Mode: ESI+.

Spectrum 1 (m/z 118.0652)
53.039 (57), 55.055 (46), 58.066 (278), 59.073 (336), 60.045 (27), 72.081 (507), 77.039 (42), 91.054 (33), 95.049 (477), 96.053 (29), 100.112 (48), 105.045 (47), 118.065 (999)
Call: Composition C8H8N+; not identified further. RT 193 s.

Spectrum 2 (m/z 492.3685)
100.076 (63, C5H10NO+), 128.071 (169, C6H10NO2+), 180.102 (147, C10H14NO2+), 367.163 (71), 474.358 (999, C29H48NO4+ loss of H2O), 475.361 (360), 476.365 (40)
Call: Likely formula C29H49NO5 ([M+H]+, ion C29H50NO5+). Class: Steroids and steroid derivatives. (p = 0.88). RT 196 s.

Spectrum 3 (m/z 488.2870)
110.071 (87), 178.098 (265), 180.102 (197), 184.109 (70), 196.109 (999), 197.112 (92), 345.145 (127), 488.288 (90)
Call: Small ions: 110.071 C5H8N3+. Ranked ion formulas (unconfirmed): C25H38N5O5+ 0.17. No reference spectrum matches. RT 196 s.

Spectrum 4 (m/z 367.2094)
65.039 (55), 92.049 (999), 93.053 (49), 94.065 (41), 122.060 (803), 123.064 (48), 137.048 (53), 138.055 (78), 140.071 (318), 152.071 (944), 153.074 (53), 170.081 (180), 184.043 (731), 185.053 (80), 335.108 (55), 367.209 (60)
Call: Ion formula probably C18H32NaO6+. A better scan would help confirm this. Some main peaks are unassigned, so the spectrum may be mixed. RT 198 s.

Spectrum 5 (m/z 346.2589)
60.045 (999), 81.070 (57, C6H9+), 93.070 (41, C7H9+), 95.086 (42, C7H11+), 99.081 (67, C6H11O+), 107.049 (47, C7H7O+), 107.086 (56, C8H11+), 109.101 (41, C8H13+), 121.102 (40, C9H13+), 123.081 (44, C8H11O+), 125.096 (80, C8H13O+), 139.112 (57, C9H15O+), 142.123 (77), 155.107 (89, C9H15O2+ loss of C9H21NO3), 160.133 (102, C8H18NO2+ loss of C10H18O3), 173.118 (82, C9H17O3+ loss of C9H19NO2), 196.134 (54), 211.133 (108), 232.154 (47, C11H22NO4+ loss of C7H14O), 275.201 (61, C18H27O2+ loss of H9NO3), 277.086 (75), 293.211 (75, C18H29O3+ loss of 2 H2O + NH3), 295.097 (186), 311.222 (45, C18H31O4+ loss of H2O + NH3), 313.107 (48), 346.259 (150, C18H36NO5+ (precursor))
Call: Composition C18H36NO5+; not identified further. A better scan would help confirm this. (p = 0.94). RT 199 s.

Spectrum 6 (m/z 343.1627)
55.055 (45, C4H7+), 71.049 (39, C4H7O+), 81.070 (70, C6H9+), 83.049 (51, C5H7O+), 83.086 (42, C6H11+), 85.065 (37, C5H9O+), 93.070 (46, C7H9+), 95.086 (85, C7H11+), 99.044 (76, C5H7O2+), 101.060 (50, C5H9O2+), 107.086 (68, C8H11+), 109.065 (59, C7H9O+), 109.101 (47, C8H13+), 111.081 (40, C7H11O+), 119.086 (43, C9H11+), 121.101 (60, C9H13+), 123.081 (78, C8H11O+), 125.096 (39, C8H13O+), 126.092 (51, C7H12NO+), 127.076 (90, C7H11O2+), 133.102 (45, C10H13+), 135.081 (42, C9H11O+), 145.101 (47, C11H13+ loss of C6H11N2NaO4), 148.074 (55, C7H11NNaO+ loss of C10H13NO3), 153.091 (40, C9H13O2+ loss of C8H11N2NaO2), 163.076 (39, C10H11O2+ loss of C7H13N2NaO2), 201.047 (37), 202.084 (117, C10H13NNaO2+ loss of C7H11NO2), 203.107 (43, C13H15O2+ loss of C4H9N2NaO2), 263.128 (39, C15H19O4+ loss of C2H5N2Na), 273.185 (37), 289.180 (40), 291.195 (104), 297.157 (40, C16H22N2NaO2+ loss of CH2O2), 315.168 (61, C16H24N2NaO3+ loss of CO), 343.163 (999, C17H24N2NaO4+ (precursor))
Call: Ion formula probably C17H24N2NaO4+. A better scan would help confirm this. (p = 0.81). RT 200 s.

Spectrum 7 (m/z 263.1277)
96.081 (54), 126.092 (64), 138.092 (158), 149.060 (53, C9H9O2+ loss of C6H10O2), 161.060 (141, C10H9O2+ loss of C5H10O2), 165.055 (231, C9H9O3+ loss of C6H10O), 191.071 (59, C11H11O3+ loss of C4H8O), 203.107 (999, C13H15O2+ loss of C2H4O2), 204.110 (134), 223.097 (87, C12H15O4+ loss of C3H4)
Call: Likely formula C15H18O4 ([M+H]+, ion C15H19O4+). (p = 0.75). RT 200 s.

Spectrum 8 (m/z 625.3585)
55.055 (99, C4H7+), 73.029 (46, C3H5O2+), 83.086 (125, C6H11+), 87.044 (129, C4H7O2+), 89.060 (449), 95.049 (42, C6H7O+), 126.092 (153, C7H12NO+), 133.086 (204), 180.102 (474, C10H14NO2+), 231.113 (85, C13H15N2O2+), 245.128 (50, C14H17N2O2+), 285.160 (73, C17H21N2O2+), 289.154 (58, C16H21N2O3+), 301.155 (432, C17H21N2O3+), 302.158 (68), 303.171 (64, C17H23N2O3+), 329.150 (121, C18H21N2O4+), 343.165 (405, C19H23N2O4+), 344.173 (999, C19H24N2O4+•), 345.177 (233), 377.171 (206, C19H25N2O6+), 468.250 (589, C26H34N3O5+ loss of C8H15NO2), 469.253 (199), 593.334 (174, C33H45N4O6+ loss of CH4O), 594.338 (59)
Call: Ion formula probably C34H49N4O7+. A better scan would help confirm this. (p = 0.78). RT 201 s.

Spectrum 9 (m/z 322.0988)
55.055 (38, C4H7+), 83.086 (48, C6H11+), 107.049 (34, C7H7O+), 107.086 (17), 108.081 (123, C7H10N+), 121.101 (21, C9H13+), 124.076 (23), 126.092 (105, C7H12NO+ loss of C8H2F2N2O2), 136.076 (25), 138.092 (18, C8H12NO+ loss of C7H2F2N2O2), 145.065 (52, C10H9O+ loss of C5H5F2N3O2), 150.092 (111, C9H12NO+ loss of C6H2F2N2O2), 158.976 (102), 159.980 (19), 160.973 (40), 166.087 (64), 168.102 (196), 178.087 (60, C10H12NO2+ loss of C5H2F2N2O), 180.102 (57), 196.097 (35), 238.055 (57), 240.052 (20), 259.085 (21), 273.024 (76), 274.026 (19), 275.020 (46), 275.175 (43), 290.074 (38, C14H10F2N3O2+ loss of CH4O), 291.034 (85), 293.031 (44), 303.171 (41), 304.174 (17), 305.187 (19), 307.077 (213, C14H11F2N3O3+•), 308.079 (33), 322.100 (999, C15H14F2N3O3+ (precursor))
Call: Ion formula probably C15H14F2N3O3+. A better scan would help confirm this. (p = 0.70). RT 203 s.

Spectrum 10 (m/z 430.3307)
81.034 (25, C5H5O+), 83.086 (15, C6H11+), 95.086 (20, C7H11+), 100.076 (43, C5H10NO+), 107.086 (15, C8H11+), 125.096 (16, C8H13O+), 126.091 (14, C7H12NO+), 128.071 (317, C6H10NO2+), 129.074 (21), 140.107 (26, C8H14NO+), 147.117 (15, C11H15+), 156.102 (13, C8H14NO2+), 161.133 (32, C12H17+), 209.118 (14, C12H17O3+), 255.211 (21, C19H27+ loss of C8H17NO3), 273.221 (25, C19H29O+ loss of C8H15NO2), 430.332 (999, C27H44NO3+ (precursor))
Call: Likely formula C27H43NO3 ([M+H]+, ion C27H44NO3+). (p = 0.90). RT 204 s.

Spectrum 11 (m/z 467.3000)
55.055 (114, C4H7+), 69.070 (70, C5H9+), 81.070 (117, C6H9+), 83.086 (136, C6H11+), 85.065 (419, C5H9O+), 91.888 (57), 93.070 (66, C7H9+), 95.049 (63, C6H7O+), 95.086 (121, C7H11+), 99.081 (189, C6H11O+), 107.086 (91, C8H11+), 109.065 (54, C7H9O+), 111.081 (156, C7H11O+), 121.101 (101, C9H13+), 125.096 (268, C8H13O+), 126.092 (140), 127.076 (123, C7H11O2+), 133.102 (114, C10H13+), 135.081 (87, C9H11O+), 145.101 (57, C11H13+), 147.117 (55, C11H15+), 157.061 (55), 168.102 (70), 173.133 (58, C13H17+), 180.102 (999), 181.106 (75), 183.117 (71, C14H15+), 199.149 (60, C15H19+), 223.112 (57, C16H15O+), 225.127 (68, C16H17O+), 251.179 (139, C19H23+), 311.201 (55), 343.128 (116), 395.259 (70, C26H35O3+ loss of H8O4), 413.268 (70, C26H37O4+ loss of 3 H2O), 431.280 (141, C26H39O5+ loss of 2 H2O)
Call: Ion formula probably C26H43O7+. Another ion of the same compound would help confirm this. (p = 0.78). RT 204 s.

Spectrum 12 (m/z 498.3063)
69.070 (148, C5H9+), 99.044 (349, C5H7O2+), 107.086 (131, C8H11+), 113.060 (137, C6H9O2+), 119.086 (135, C9H11+), 127.076 (218, C7H11O2+), 133.101 (162, C10H13+), 149.096 (142, C10H13O+), 173.096 (167, C12H13O+), 175.076 (192, C11H11O2+), 177.091 (170, C11H13O2+), 185.133 (173, C14H17+), 187.112 (129, C13H15O+), 189.091 (138, C12H13O2+), 191.107 (155, C12H15O2+), 213.128 (150, C15H17O+), 225.128 (127, C16H17O+), 227.143 (469, C16H19O+), 233.154 (139, C15H21O2+), 239.143 (127, C17H19O+), 265.159 (237, C19H21O+), 307.169 (509), 325.180 (523), 326.183 (127), 343.191 (192), 367.191 (207, C23H27O4+ loss of C3H17NO4), 383.258 (146, C25H35O3+ loss of CH9NO5), 385.201 (151, C23H29O5+ loss of C3H15NO3), 385.237 (135, C24H33O4+ loss of C2H11NO4), 393.243 (142), 409.238 (249, C26H33O4+ loss of H11NO4), 411.253 (319), 427.248 (295, C26H35O5+ loss of H9NO3), 429.264 (204), 445.259 (999, C26H37O6+ loss of 2 H2O + NH3), 446.262 (370)
Call: Likely formula C26H40O8 ([M+NH4]+, ion C26H44NO8+). (p = 0.79). RT 204 s.

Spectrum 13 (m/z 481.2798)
69.070 (259, C5H9+), 83.086 (321, C6H11+), 95.086 (273, C7H11+), 99.044 (750, C5H7O2+), 107.086 (287, C8H11+), 113.060 (258, C6H9O2+), 119.086 (264, C9H11+), 121.101 (317, C9H13+), 127.076 (351, C7H11O2+), 133.101 (324, C10H13+), 147.117 (267, C11H15+), 149.096 (357, C10H13O+), 159.117 (270, C12H15+), 161.096 (266, C11H13O+), 173.097 (283, C12H13O+), 175.076 (366, C11H11O2+), 177.091 (417, C11H13O2+), 183.117 (341, C14H15+), 185.133 (506, C14H17+), 189.091 (300, C12H13O2+), 191.107 (260, C12H15O2+), 211.112 (287, C15H15O+), 213.128 (306, C15H17O+), 225.127 (317, C16H17O+), 227.143 (999, C16H19O+), 265.159 (523), 307.169 (907), 325.180 (905), 339.195 (298), 343.190 (457), 349.180 (265, C23H25O3+ loss of C3H16O5), 367.190 (413, C23H27O4+ loss of C3H14O4), 409.238 (401, C26H33O4+ loss of H8O4), 411.253 (429), 427.248 (393, C26H35O5+ loss of 3 H2O), 445.259 (927, C26H37O6+ loss of 2 H2O)
Call: Ion formula probably C26H41O8+. Another ion of the same compound would help confirm this. (p = 0.85). RT 205 s.

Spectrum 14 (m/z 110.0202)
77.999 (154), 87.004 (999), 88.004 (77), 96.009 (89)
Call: Reads as magnesium adduct ion (MgC2H4N3O+). A better scan would help confirm this. (p = 0.89). RT 206 s.

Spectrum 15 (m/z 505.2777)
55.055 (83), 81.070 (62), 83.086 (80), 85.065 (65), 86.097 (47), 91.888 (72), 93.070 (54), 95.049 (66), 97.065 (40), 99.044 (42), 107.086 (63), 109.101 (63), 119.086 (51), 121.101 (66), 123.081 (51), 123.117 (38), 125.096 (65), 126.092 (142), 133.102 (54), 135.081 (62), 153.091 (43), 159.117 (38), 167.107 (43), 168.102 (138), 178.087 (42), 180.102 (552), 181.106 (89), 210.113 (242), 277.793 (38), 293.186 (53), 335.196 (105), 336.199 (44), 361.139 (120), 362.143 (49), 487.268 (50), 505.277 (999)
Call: Ion formula probably C26H42NaO8+. Another ion of the same compound would help confirm this. RT 207 s.

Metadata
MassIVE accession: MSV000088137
